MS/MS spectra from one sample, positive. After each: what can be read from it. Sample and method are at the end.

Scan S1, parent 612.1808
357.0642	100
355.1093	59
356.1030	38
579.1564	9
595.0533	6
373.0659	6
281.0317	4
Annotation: Reads as siloxane background ion. This scan alone may not settle the call. tR 20.8 min.

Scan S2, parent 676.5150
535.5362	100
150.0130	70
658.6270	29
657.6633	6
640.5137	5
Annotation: Reads as inorganic or metal-containing ion. This scan alone may not settle the call. tR 20.6 min.

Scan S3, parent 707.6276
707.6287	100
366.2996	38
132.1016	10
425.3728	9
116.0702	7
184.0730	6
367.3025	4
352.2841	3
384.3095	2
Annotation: Formula candidates: C43H83N2O5+ (score 0.82, explains 83%). If C43H83N2O5+: peaks explained: 425.3728 C25H49N2O3+, 384.3095 C22H42NO4+, 366.2996 C22H40NO3+, 352.2841 C21H38NO3+, 132.1016 C6H14NO2+, 116.0702 C5H10NO2+. tR 20.6 min.

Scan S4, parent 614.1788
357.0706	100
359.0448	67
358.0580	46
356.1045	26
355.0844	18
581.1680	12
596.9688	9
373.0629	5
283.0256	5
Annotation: Formula candidates: C29H32N3O10S+ (score 0.10, explains 85%). tR 20.8 min.

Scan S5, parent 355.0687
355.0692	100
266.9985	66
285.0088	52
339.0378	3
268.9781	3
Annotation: Reads as siloxane background ion. tR 21.0 min.

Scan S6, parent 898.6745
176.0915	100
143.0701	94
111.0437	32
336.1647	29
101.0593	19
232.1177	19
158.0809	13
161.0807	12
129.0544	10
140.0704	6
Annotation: By mass alone: 161.0807 C7H13O4+, 158.0809 C7H12NO3+, 143.0701 C7H11O3+, 140.0704 C7H10NO2+, 129.0544 C6H9O3+, 111.0437 C6H7O2+, 101.0593 C5H9O2+. tR 20.5 min.

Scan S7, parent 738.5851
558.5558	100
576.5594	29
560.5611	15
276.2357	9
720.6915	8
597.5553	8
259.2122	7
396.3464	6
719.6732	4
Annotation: The ion is C43H80NO8+. This scan alone may not settle the call. tR 20.6 min.

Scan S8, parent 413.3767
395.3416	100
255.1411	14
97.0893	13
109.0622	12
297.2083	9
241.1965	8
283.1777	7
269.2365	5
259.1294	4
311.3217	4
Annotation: The ion is C29H49O+. This scan alone may not settle the call. Some main peaks are unassigned, so the spectrum may be mixed. tR 20.5 min.

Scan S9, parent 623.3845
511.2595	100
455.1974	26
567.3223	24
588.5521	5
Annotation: Formula candidates: C28H55N4O11+ (score 0.09, explains 83%). Precursor loses C4H8 to 567.3223. tR 21.1 min.

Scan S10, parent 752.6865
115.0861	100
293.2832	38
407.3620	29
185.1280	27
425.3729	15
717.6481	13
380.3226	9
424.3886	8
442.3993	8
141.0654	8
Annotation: Precursor loses H2O + NH3 to 717.6481. By mass alone: 141.0654 C6H9N2O2+, 115.0861 C5H11N2O+. tR 20.5 min.

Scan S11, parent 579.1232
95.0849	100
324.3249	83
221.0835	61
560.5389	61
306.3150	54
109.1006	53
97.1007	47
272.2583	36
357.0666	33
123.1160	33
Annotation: By mass alone: 123.1160 C9H15+, 109.1006 C8H13+, 97.1007 C7H13+, 95.0849 C7H11+. tR 21.0 min.

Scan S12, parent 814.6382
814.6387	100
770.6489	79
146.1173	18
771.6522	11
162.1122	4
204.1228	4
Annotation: Precursor loses CO2 to 770.6489. By mass alone: 162.1122 C7H16NO3+, 146.1173 C7H16NO2+. tR 20.8 min.

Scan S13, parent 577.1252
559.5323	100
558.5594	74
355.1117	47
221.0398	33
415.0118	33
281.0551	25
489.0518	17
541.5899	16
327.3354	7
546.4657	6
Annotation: Reads as siloxane background ion. This scan alone may not settle the call. tR 20.8 min.

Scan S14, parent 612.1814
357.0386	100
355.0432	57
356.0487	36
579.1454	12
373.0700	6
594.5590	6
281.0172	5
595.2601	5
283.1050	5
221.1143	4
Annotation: Reads as siloxane background ion. This scan alone may not settle the call. tR 21.1 min.

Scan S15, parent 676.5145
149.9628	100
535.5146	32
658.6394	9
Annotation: Reads as inorganic or metal-containing ion. tR 20.5 min.

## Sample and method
Source given for the study: soil microbial community
Mass spectrometer: LTQ Orbitrap Velos Pro
Material: arid grassland soil
Treatment: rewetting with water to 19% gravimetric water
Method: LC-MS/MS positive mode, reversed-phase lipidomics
Time: 10 min after wet-up
Title: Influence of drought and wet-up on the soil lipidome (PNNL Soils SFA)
